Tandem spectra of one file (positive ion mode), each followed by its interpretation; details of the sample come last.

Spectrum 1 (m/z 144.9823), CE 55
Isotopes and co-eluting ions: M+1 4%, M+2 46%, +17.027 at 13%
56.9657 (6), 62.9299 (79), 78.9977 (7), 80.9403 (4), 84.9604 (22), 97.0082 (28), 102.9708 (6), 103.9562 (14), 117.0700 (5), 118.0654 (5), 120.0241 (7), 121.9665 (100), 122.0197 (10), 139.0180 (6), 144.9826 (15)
Reads as inorganic or metal-containing ion. Retention 2.5 min.

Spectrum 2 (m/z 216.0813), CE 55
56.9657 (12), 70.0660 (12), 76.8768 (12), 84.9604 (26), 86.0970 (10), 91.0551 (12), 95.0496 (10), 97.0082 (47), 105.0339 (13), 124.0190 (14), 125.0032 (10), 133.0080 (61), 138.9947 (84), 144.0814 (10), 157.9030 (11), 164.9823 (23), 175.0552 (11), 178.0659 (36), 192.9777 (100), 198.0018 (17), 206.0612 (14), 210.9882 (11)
Probably not a sample metabolite as such: calcium adduct ion, CaC10H14N3+. Retention 2.6 min.

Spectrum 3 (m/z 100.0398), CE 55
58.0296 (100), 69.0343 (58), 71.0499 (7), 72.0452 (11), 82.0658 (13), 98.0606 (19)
Tentative composition C4H6NO2+. The spectrum may be mixed. Retention 2.6 min.
Peak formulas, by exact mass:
- m/z 72.0452 C3H6NO+ loss of CO
- m/z 58.0296 C2H4NO+ loss of C2H2O

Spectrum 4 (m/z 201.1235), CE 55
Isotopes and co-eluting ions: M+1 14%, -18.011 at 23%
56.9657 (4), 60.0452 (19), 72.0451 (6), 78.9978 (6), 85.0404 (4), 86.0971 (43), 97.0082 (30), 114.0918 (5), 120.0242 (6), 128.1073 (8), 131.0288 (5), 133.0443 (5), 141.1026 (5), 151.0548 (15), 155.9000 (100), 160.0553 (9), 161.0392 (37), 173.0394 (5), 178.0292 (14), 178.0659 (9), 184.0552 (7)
Likely formula C9H16N2O3 ([M+H]+, ion C9H17N2O3+). Much of the strong signal is not assigned to this ion. Retention 2.6 min.

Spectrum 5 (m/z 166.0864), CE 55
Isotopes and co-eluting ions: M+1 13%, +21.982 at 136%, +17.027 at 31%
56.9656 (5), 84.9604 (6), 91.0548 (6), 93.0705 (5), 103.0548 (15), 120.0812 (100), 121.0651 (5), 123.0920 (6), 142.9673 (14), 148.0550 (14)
Likely Phenylalanine, NC(Cc1ccccc1)C(=O)O (C9H11NO2, [M+H]+). Likely class: Carboxylic acids and derivatives. Retention 2.6 min.
Peak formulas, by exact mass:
- m/z 121.0651 C8H9O+ loss of CH3NO
- m/z 120.0812 C8H10N+ phenylalanine immonium
- m/z 103.0548 C8H7+ loss of CH5NO2
- m/z 93.0705 C7H9+ loss of C2H3NO2
- m/z 91.0548 C7H7+ benzyl/tropylium
Structure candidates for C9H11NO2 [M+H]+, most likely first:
- 84% Phenylalanine, NC(Cc1ccccc1)C(=O)O
- 16% other

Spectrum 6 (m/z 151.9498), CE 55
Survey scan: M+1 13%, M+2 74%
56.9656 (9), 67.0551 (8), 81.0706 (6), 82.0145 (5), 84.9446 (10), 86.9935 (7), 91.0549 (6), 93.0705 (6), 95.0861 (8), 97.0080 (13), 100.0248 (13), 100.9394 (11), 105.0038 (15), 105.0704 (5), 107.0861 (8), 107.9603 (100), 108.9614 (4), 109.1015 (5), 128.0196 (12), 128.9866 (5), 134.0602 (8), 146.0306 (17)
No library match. Formula: undetermined. Mass differences fit CO2 to 107.9603. Retention 2.6 min.

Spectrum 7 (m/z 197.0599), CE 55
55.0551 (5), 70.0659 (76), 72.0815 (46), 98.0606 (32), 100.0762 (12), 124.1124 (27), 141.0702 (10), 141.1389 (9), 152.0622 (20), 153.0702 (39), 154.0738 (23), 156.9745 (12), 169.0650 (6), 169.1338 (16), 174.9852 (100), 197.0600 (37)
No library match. Formula: undetermined. Mass differences fit CO2 to 153.0702. Fragments with one fitting formula: 141.0702 C11H9+, 100.0762 C5H10NO+, 72.0815 C4H10N+, 70.0659 C4H8N+. The spectrum may be mixed. Retention 2.6 min.

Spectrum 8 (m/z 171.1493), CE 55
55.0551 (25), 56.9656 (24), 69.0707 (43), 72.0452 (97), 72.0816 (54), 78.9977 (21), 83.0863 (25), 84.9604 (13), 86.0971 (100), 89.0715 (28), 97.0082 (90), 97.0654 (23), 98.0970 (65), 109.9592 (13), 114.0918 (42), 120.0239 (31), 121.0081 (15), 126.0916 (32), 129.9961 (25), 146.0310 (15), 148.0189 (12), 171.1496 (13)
Tentative composition C9H19N2O+. The spectrum may be mixed. Retention 2.6 min.
Peak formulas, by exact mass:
- m/z 171.1496 precursor
- m/z 126.0916 C7H12NO+ loss of C2H7N
- m/z 114.0918 C6H12NO+ loss of C3H7N
- m/z 98.0970 C6H12N+ loss of C3H7NO
- m/z 97.0654 C6H9O+ loss of C3H10N2
- m/z 89.0715 C3H9N2O+ loss of C6H10
- m/z 86.0971 C5H12N+ loss of C4H7NO
- m/z 83.0863 C6H11+ loss of C3H8N2O
- m/z 72.0816 C4H10N+ loss of C5H9NO
- m/z 72.0452 C3H6NO+ loss of C6H13N
- m/z 69.0707 C5H9+
- m/z 55.0551 C4H7+

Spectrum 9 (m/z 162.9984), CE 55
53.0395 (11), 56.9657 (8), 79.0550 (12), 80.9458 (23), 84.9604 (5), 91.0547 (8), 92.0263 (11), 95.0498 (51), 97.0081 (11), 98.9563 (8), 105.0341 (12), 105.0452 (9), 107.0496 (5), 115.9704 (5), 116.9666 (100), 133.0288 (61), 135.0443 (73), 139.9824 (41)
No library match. Formula: undetermined. The spectrum may be mixed. Retention 2.6 min.

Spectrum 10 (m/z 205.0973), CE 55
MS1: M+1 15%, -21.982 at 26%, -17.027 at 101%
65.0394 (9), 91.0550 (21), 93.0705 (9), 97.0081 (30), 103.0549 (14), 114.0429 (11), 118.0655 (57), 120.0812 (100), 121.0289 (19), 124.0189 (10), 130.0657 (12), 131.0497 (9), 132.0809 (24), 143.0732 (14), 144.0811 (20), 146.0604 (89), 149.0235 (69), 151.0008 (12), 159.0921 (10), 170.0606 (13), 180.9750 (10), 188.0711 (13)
Likely formula C11H12N2O2 ([M+H]+, ion C11H13N2O2+). Retention 2.6 min.
Peak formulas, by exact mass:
- m/z 188.0711 C11H10NO2+ loss of NH3
- m/z 170.0606 C11H8NO+ loss of H2O + NH3
- m/z 159.0921 C10H11N2+ loss of CH2O2
- m/z 146.0604 C9H8NO+ loss of C2H5NO
- m/z 144.0811 C10H10N+ loss of CH3NO2
- m/z 143.0732 C10H9N+•
- m/z 132.0809 C9H10N+ loss of C2H3NO2
- m/z 131.0497 C9H7O+ loss of C2H6N2O
- m/z 130.0657 C9H8N+ loss of C2H5NO2
- m/z 121.0289 C7H5O2+ loss of C4H8N2
- m/z 120.0812 C8H10N+ loss of C3H3NO2
- m/z 118.0655 C8H8N+ loss of C3H5NO2
- m/z 103.0549 C8H7+
- m/z 93.0705 C7H9+
- m/z 91.0550 C7H7+
- m/z 65.0394 C5H5+

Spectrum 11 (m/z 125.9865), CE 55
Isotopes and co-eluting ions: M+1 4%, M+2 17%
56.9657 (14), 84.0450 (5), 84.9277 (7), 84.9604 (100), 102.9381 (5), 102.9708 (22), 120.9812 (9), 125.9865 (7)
Probably not a sample metabolite as such: calcium adduct ion, CaC3H4NO2+. Retention 2.6 min.

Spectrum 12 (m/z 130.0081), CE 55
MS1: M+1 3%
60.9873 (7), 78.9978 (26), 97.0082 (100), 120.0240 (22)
Probably not a sample metabolite as such: aluminium adduct ion, AlC3H5NO3+. Retention 2.6 min.

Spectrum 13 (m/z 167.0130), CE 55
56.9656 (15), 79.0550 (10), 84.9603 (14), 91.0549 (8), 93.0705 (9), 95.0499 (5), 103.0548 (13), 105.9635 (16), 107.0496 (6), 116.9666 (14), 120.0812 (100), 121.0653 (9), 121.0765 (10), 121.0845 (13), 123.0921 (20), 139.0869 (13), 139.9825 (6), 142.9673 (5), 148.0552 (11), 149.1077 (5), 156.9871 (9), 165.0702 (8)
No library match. Formula: undetermined. Retention 2.6 min.

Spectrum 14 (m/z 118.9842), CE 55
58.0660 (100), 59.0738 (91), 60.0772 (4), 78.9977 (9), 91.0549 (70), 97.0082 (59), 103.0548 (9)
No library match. Formula: undetermined. Retention 2.6 min.

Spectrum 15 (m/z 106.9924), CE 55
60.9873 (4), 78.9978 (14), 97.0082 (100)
Probably not a sample metabolite as such: aluminium adduct ion, AlCH4O4+. Retention 2.6 min.

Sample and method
Organism or sample type: Bacteroides fragilis
Acquired on: Thermo Q-Exactive HF
Treatment: 13C-labelled inulin tracer
Method: Fmoc-derivatization-LC-HRMS
Time: 24 h
Strain: ATCC 25285
Material: microbial cells
Sample metadata: sample source: Bacteroides fragilis cells
Project: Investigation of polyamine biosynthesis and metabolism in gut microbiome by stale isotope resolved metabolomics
